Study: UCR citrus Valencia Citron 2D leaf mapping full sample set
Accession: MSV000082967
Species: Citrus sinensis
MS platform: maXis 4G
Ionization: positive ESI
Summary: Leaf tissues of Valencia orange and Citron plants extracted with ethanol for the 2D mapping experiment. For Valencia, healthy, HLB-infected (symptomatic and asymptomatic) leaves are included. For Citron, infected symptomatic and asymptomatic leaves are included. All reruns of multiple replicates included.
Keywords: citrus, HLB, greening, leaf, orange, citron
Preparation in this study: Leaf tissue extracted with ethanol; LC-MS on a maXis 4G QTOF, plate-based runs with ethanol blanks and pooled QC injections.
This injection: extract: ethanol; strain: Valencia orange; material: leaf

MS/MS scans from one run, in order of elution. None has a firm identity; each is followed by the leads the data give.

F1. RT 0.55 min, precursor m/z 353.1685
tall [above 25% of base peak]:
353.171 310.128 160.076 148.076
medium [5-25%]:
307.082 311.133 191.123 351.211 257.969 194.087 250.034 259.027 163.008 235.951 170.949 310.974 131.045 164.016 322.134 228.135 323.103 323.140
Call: The ion is C17H25N2O6+. A better scan would help confirm this.

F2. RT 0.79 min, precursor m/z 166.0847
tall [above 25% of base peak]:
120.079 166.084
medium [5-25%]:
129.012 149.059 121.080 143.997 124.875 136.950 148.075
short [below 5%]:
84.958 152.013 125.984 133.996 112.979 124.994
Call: C9H12NO2+; most likely C9H11NO2 as [M+H]+. No structure assigned. A better scan would help confirm this.
Chance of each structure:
- Cinnamic acid, O=C(O)C=Cc1ccccc1 as [M+NH4]+, p=0.07
- Phenylalanine, NC(Cc1ccccc1)C(=O)O as [M+H]+, p=0.05
- other, p=0.88
Assigned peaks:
- 120.079: C8H10N+ loss of CH2O2
- 148.075: C9H10NO+ loss of H2O
- 149.059: C9H9O2+ loss of NH3
- 166.084: precursor

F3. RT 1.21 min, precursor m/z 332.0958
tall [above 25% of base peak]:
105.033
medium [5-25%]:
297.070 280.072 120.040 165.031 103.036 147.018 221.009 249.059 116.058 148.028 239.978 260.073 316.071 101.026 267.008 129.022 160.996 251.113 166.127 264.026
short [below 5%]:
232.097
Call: C13H18NO9+; most likely C13H14O9 as [M+NH4]+. No structure assigned. A better scan would help confirm this.
Chance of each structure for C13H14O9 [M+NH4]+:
- 2-benzoyloxy-3,4,5-trihydroxyhexanedioic acid, O=C(OC(C(=O)O)C(O)C(O)C(O)C(=O)O)c1ccccc1, p=0.45
- other, p=0.55
Assigned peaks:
- 105.033: C7H5O+
- 249.059: C9H13O8+ loss of C4H5NO

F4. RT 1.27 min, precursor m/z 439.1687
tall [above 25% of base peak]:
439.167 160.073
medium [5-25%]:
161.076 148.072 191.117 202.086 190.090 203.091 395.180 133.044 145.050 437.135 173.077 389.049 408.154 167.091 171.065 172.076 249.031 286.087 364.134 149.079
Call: Losses from the precursor: CO2 to 395.180, C2H5NO2 to 364.134.

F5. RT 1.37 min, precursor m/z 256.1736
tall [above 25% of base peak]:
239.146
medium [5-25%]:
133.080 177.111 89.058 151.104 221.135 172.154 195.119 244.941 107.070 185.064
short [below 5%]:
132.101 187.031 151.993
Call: Ion formula probably C10H26NO6+. Another ion of the same compound would help confirm this.
Assigned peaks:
- 107.070: C4H11O3+ loss of C6H15NO3
- 177.111: C8H17O4+ loss of C2H9NO2
- 239.146: C10H23O6+ loss of NH3

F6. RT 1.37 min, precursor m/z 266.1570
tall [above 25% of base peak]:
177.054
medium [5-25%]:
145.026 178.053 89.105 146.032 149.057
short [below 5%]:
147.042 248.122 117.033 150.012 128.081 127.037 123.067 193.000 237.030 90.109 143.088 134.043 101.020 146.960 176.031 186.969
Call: Tentatively Feruloylputrescine, COc1cc(C=CC(=O)NCCCCN)ccc1O or a related isomer (C14H20N2O3, [M+H]+). What was isolated is the M+1 isotope of that ion.

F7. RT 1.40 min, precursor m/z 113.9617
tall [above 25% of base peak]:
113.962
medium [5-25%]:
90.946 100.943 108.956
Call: Reads as inorganic or metal-containing ion. A better scan would help confirm this.

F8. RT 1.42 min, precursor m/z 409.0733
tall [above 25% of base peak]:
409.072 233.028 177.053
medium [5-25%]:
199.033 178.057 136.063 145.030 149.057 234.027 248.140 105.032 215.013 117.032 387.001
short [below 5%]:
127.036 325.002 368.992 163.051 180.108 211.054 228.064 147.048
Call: Ion formula probably C16H18NaO11+.
Chance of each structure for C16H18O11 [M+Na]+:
- O-Feruloylgalactaric acid, COc1cc(C=CC(=O)OC(C(=O)O)C(O)C(O)C(O)C(=O)O)ccc1O, p=0.21
- other, p=0.79
Assigned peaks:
- 105.032: C7H5O+
- 117.032: C6H6NaO+
- 127.036: C4H8NaO3+
- 149.057: C7H10NaO2+
- 409.072: precursor

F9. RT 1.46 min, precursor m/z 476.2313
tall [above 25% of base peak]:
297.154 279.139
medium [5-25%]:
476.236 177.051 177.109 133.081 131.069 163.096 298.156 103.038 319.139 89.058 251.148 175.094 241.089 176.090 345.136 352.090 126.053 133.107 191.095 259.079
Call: No annotation.

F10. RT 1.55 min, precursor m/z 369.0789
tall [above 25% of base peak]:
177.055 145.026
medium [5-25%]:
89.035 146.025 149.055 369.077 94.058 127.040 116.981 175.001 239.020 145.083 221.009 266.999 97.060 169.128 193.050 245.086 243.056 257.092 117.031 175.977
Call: Ion formula probably C16H17O10+. A better scan would help confirm this. Much of the strong signal is not assigned to this ion.

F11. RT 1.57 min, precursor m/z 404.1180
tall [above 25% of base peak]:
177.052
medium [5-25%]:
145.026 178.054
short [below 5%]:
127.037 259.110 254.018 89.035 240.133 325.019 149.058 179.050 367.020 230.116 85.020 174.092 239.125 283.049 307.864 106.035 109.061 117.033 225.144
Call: Ion formula probably C16H22NO11+. Another ion of the same compound would help confirm this. Much of the strong signal is not assigned to this ion.

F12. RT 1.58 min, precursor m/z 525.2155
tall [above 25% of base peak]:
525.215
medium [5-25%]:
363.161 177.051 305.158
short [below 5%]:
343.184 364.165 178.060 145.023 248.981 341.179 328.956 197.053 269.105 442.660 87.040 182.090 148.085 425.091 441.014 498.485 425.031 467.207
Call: Losses from the precursor: C6H10O5 to 363.161.

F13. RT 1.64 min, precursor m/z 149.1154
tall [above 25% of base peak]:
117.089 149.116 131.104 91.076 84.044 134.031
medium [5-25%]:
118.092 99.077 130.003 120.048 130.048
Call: Losses from the precursor: H2O to 131.104, CH4O to 117.089.

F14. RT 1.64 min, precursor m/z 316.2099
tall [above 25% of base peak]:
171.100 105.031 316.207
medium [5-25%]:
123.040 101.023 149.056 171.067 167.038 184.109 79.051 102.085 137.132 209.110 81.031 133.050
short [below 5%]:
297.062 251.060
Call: Ion formula probably C16H30NO5+. A better scan would help confirm this.
Assigned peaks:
- 101.023: C4H5O3+
- 133.050: C5H9O4+ loss of C11H21NO
- 137.132: C10H17+ loss of C6H13NO5
- 171.100: C9H15O3+ loss of C7H15NO2
- 316.207: precursor

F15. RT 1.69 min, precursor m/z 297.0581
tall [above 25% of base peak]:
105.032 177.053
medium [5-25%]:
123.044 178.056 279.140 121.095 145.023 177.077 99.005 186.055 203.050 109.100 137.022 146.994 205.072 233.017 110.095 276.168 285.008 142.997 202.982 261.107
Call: Ion formula probably C13H13O8+. A better scan would help confirm this.
Chance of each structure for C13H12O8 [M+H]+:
- 2-(2-benzoyloxy-2-oxoethyl)-2-hydroxybutanedioic acid, O=C(O)CC(O)(CC(=O)OC(=O)c1ccccc1)C(=O)O, p=0.07
- 2-benzoyloxypropane-1,2,3-tricarboxylic acid, O=C(O)CC(CC(=O)O)(OC(=O)c1ccccc1)C(=O)O, p=0.05
- other, p=0.88
Assigned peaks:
- 105.032: C7H5O+ loss of C6H8O7
- 123.044: C7H7O2+ loss of C6H6O6
- 137.022: C7H5O3+ loss of C6H8O5
- 142.997: C5H3O5+ loss of C8H10O3
- 177.053: C10H9O3+ loss of C3H4O5
